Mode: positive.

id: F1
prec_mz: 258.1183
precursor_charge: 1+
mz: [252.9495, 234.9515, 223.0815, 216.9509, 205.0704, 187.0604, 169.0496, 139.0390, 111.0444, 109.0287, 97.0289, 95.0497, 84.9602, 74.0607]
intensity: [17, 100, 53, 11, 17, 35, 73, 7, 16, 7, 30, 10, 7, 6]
C8H20NO8+; most likely C8H16O8 as [M+NH4]+. No structure assigned. Retention time: 3.2 min.
Peak formulas, by exact mass: 95.0497: C6H7O+ | 97.0289: C5H5O2+ | 109.0287: C6H5O2+ | 111.0444: C6H7O2+ | 139.0390: C7H7O3+ | 169.0496: C8H9O4+ (loss of H11NO4) | 187.0604: C8H11O5+ (loss of H9NO3) | 205.0704: C8H13O6+ (loss of 2 H2O + NH3) | 223.0815: C8H15O7+ (loss of H2O + NH3)

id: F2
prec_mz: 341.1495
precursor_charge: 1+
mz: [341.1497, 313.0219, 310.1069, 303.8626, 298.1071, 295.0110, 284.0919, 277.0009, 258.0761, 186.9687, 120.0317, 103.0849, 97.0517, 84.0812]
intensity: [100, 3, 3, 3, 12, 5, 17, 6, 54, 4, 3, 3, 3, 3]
C19H21N2O4+; most likely C19H20N2O4 as [M+H]+. No structure assigned. Retention time: 3.3 min.
Peak formulas, by exact mass: 84.0812: C5H10N+ | 258.0761: C14H12NO4+ (loss of C5H9N) | 284.0919: C16H14NO4+ (loss of C3H7N) | 341.1497: C19H21N2O4+ (precursor)

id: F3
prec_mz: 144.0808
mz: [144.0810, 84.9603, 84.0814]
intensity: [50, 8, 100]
Ion formula probably C10H10N+. Retention time: 3.4 min.

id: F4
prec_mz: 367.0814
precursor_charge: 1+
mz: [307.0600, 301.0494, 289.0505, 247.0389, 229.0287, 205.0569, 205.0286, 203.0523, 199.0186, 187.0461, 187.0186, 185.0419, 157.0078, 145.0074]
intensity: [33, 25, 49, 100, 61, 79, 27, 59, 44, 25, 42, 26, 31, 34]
Precursor loses C6H10O5 to 205.0286, C6H12O6 to 187.0186. Retention time: 3.5 min.

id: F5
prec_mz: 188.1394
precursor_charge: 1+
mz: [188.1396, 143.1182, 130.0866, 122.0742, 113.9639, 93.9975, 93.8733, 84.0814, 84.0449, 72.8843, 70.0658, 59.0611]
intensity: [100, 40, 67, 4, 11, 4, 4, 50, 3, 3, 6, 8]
[M+H]+ of C8H17N3O2; best candidate, uncertain: NIL, CC(=N)NCCCCC(N)C(=O)O. Class: Carboxylic acids and derivatives. Retention time: 2.9 min.
Ranked candidates for C8H17N3O2 [M+H]+: NIL, CC(=N)NCCCCC(N)C(=O)O (0.52) | other (0.48)
Peak formulas, by exact mass: 59.0611: C2H7N2+ | 70.0658: C4H8N+ | 84.0449: C4H6NO+ | 84.0814: C5H10N+ | 130.0866: C6H12NO2+ (loss of C2H6N2) | 143.1182: C7H15N2O+ (loss of CH3NO) | 188.1396: C8H18N3O2+ (precursor)

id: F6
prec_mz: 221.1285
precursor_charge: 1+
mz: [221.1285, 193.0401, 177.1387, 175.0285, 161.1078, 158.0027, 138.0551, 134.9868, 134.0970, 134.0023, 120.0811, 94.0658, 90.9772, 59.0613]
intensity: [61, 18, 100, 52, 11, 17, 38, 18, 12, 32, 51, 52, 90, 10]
Ion formula probably C12H17N2O2+. Retention time: 3.0 min.
Peak formulas, by exact mass: 59.0613: C2H7N2+ | 94.0658: C6H8N+ | 120.0811: C8H10N+ | 134.0970: C9H12N+ (loss of C3H5NO2) | 138.0551: C7H8NO2+ (loss of C5H9N) | 161.1078: C10H13N2+ (loss of C2H4O2) | 177.1387: C11H17N2+ (loss of CO2) | 221.1285: C12H17N2O2+ (precursor)

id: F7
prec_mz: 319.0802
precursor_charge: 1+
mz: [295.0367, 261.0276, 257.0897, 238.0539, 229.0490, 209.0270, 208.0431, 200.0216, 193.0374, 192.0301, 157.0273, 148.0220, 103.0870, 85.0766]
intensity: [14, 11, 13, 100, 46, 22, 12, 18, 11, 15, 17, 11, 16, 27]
Precursor loses C6H10O5 to 157.0273. Fragments with one fitting formula: 103.0870 C4H11N2O+, 85.0766 C4H9N2+. Retention time: 3.4 min.

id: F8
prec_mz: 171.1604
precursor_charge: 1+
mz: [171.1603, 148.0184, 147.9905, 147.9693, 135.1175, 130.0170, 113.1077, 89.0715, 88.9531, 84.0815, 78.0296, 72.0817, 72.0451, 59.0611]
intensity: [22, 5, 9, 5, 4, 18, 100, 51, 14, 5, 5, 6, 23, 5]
C8H19N4+; most likely C8H18N4 as [M+H]+. No structure assigned. Retention time: 3.1 min.

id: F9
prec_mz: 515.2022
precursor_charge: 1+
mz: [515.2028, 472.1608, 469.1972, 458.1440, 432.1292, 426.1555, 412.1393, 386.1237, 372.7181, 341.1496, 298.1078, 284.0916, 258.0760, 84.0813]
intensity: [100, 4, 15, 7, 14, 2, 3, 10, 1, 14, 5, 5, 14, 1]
Precursor loses CH2O2 to 469.1972. Formula candidates: C26H31N2O9+ (score 0.90, explains 76%). Assuming C26H31N2O9+: fragment formulas: 472.1608 C24H26NO9+, 469.1972 C25H29N2O7+, 432.1292 C21H22NO9+, 426.1555 C23H24NO7+, 412.1393 C22H22NO7+, 386.1237 C20H20NO7+, 341.1496 C19H21N2O4+, 298.1078 C17H16NO4+, 284.0916 C16H14NO4+, 258.0760 C14H12NO4+, 84.0813 C5H10N+. Retention time: 3.5 min.

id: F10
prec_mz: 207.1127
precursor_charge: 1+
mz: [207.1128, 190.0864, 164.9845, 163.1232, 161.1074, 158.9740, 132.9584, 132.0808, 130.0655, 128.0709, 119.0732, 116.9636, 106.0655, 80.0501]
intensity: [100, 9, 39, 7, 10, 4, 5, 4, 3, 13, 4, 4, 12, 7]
The ion is C11H15N2O2+. Retention time: 3.4 min.
Peak formulas, by exact mass: 80.0501: C5H6N+ | 106.0655: C7H8N+ | 119.0732: C8H9N+• | 128.0709: C6H10NO2+ (loss of C5H5N) | 130.0655: C9H8N+ (loss of C2H7NO2) | 132.0808: C9H10N+ (loss of C2H5NO2) | 161.1074: C10H13N2+ (loss of CH2O2) | 163.1232: C10H15N2+ (loss of CO2) | 190.0864: C11H12NO2+ (loss of NH3) | 207.1128: C11H15N2O2+ (precursor)

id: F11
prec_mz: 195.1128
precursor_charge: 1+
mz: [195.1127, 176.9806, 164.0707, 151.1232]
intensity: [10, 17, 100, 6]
C10H15N2O2+; most likely C10H14N2O2 as [M+H]+. No structure assigned. Retention time: 3.2 min.
Peak formulas, by exact mass: 151.1232: C9H15N2+ (loss of CO2) | 164.0707: C9H10NO2+ (loss of CH5N) | 195.1127: C10H15N2O2+ (precursor)

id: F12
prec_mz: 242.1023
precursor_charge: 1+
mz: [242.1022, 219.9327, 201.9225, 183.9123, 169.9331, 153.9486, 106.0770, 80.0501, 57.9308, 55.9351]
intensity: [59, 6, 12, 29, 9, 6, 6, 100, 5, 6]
Ion formula probably C11H16NO5+. Retention time: 3.2 min.
Peak formulas, by exact mass: 80.0501: C5H6N+ | 242.1022: C11H16NO5+ (precursor)

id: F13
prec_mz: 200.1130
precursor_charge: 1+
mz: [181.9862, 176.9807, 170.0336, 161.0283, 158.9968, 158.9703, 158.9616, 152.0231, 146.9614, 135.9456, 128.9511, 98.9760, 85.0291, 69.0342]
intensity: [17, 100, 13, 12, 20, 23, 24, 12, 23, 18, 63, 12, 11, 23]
Ion formula probably C6H18NO6+. Another ion of the same compound would help confirm this. Some main peaks are unassigned, so the spectrum may be mixed. Retention time: 3.2 min.

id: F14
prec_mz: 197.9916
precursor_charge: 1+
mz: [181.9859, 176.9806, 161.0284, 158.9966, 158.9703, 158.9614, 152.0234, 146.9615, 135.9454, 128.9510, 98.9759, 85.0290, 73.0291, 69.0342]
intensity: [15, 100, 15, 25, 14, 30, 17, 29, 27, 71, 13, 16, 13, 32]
No annotation. Retention time: 3.2 min.

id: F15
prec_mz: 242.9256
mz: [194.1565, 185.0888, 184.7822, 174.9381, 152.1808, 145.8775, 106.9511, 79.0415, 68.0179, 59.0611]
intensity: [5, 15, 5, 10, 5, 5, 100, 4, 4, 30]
Reads as salt cluster ion (C3H3O6Na3K+). Retention time: 3.0 min.

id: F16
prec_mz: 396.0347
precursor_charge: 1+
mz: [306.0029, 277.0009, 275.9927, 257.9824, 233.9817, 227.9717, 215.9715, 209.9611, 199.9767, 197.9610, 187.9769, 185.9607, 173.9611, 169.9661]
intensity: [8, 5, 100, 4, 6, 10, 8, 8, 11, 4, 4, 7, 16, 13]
Reads as inorganic or metal-containing ion. Retention time: 3.4 min.

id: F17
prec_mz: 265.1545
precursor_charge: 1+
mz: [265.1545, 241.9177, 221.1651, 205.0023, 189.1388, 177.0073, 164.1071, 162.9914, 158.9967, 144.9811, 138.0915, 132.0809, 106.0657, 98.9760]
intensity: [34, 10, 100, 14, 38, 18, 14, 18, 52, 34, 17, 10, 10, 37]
C14H21N2O3+; most likely C14H20N2O3 as [M+H]+. No structure assigned. Retention time: 3.3 min.

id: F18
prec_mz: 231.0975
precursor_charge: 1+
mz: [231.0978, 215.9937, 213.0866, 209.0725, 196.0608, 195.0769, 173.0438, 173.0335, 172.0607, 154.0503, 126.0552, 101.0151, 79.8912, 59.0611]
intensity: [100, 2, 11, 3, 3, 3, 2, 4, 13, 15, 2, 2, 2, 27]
Ion formula probably C9H15N2O5+. Retention time: 3.0 min.
Ranked candidates for C9H11NO5 [M+NH4]+: cetoniacytone A, CC(=O)NC1=CC(=O)C2(CO)OC2C1O (0.11) | other (0.89)
Peak formulas, by exact mass: 59.0611: C2H7N2+ | 126.0552: C6H8NO2+ | 154.0503: C7H8NO3+ (loss of C2H7NO2) | 172.0607: C7H10NO4+ (loss of C2H5NO) | 195.0769: C9H11N2O3+ (loss of 2 H2O) | 196.0608: C9H10NO4+ (loss of H2O + NH3) | 213.0866: C9H13N2O4+ (loss of H2O) | 231.0978: C9H15N2O5+ (precursor)

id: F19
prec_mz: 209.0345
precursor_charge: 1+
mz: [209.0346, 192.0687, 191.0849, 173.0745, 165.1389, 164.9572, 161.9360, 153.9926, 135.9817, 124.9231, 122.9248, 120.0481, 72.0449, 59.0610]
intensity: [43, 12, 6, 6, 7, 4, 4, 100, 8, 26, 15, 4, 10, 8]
Fragments with one fitting formula: 72.0449 C3H6NO+, 59.0610 C2H7N2+. Retention time: 3.0 min.

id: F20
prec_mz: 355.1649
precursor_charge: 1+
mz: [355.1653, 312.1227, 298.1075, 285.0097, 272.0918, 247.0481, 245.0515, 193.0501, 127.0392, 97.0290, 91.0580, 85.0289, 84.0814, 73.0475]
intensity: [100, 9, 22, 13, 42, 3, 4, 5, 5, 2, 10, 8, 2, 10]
C20H23N2O4+; most likely C20H22N2O4 as [M+H]+. No structure assigned. Retention time: 3.5 min.
Peak formulas, by exact mass: 84.0814: C5H10N+ | 85.0289: C4H5O2+ | 97.0290: C5H5O2+ | 127.0392: C6H7O3+ | 193.0501: C10H9O4+ | 272.0918: C15H14NO4+ (loss of C5H9N) | 298.1075: C17H16NO4+ (loss of C3H7N) | 355.1653: C20H23N2O4+ (precursor)

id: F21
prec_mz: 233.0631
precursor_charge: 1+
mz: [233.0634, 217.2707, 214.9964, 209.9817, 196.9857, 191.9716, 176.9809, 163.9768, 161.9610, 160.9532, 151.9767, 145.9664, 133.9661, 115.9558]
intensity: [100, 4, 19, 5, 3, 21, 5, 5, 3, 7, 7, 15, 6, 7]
Ion formula probably C7H14NaO7+. Another ion of the same compound would help confirm this. Retention time: 3.4 min.

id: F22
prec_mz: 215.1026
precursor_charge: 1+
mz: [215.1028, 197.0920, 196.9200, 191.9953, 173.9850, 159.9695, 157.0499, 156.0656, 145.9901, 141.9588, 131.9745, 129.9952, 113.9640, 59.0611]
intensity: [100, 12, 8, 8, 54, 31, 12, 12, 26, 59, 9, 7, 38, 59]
Ion formula probably C9H15N2O4+. Another ion of the same compound would help confirm this. Some main peaks are unassigned, so the spectrum may be mixed. Retention time: 3.1 min.

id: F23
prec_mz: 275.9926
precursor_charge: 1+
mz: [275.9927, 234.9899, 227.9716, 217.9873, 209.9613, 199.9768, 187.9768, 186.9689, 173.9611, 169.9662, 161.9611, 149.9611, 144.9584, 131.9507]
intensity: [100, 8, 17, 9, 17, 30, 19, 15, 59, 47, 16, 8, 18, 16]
Reads as inorganic or metal-containing ion. Retention time: 3.3 min.

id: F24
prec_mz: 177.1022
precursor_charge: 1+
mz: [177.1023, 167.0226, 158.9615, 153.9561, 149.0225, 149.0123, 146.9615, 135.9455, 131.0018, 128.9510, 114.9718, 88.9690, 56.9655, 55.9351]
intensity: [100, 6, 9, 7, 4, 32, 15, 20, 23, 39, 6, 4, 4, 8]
Ion formula probably C10H13N2O+. Another ion of the same compound would help confirm this. Some main peaks are unassigned, so the spectrum may be mixed. Retention time: 3.4 min.

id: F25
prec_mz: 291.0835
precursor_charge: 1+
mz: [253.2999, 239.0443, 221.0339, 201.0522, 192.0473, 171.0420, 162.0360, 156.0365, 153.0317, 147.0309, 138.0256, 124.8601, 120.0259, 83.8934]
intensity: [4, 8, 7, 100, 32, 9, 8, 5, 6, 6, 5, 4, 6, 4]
Ion formula probably C13H16NaO6+. Retention time: 3.2 min.
Peak formulas, by exact mass: 153.0317: C9H6NaO+ | 171.0420: C9H8NaO2+ | 201.0522: C10H10NaO3+ (loss of C3H6O3)

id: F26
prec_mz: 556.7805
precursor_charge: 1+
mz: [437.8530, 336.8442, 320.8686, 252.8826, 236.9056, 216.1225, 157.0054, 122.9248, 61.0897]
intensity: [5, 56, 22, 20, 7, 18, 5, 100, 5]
Reads as inorganic or metal-containing ion. Retention time: 2.9 min.

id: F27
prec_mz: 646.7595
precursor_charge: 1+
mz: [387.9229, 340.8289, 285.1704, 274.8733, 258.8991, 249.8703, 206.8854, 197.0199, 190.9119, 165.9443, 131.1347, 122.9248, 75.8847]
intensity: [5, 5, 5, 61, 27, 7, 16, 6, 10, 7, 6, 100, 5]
Reads as inorganic or metal-containing ion. Retention time: 2.9 min.

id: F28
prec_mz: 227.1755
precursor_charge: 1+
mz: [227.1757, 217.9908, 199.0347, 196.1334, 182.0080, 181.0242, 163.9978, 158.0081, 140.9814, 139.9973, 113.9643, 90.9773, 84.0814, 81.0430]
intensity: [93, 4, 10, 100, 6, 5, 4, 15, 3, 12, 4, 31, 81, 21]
Precursor loses CH5N to 196.1334. Fragments with one fitting formula: 84.0814 C5H10N+. Retention time: 3.0 min.

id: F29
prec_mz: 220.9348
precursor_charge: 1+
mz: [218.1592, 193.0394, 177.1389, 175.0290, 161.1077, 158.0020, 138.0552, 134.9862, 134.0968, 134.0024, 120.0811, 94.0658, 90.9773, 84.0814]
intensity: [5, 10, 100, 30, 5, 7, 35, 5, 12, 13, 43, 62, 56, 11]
No annotation. Retention time: 3.0 min.

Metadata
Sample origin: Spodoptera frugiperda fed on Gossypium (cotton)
Mass spectrometer: Q Exactive
Preparation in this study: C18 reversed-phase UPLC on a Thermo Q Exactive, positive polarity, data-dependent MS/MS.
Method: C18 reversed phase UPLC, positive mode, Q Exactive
Material: larval faeces
Title: Massive Cotton pos gutcontent faeces
Accession: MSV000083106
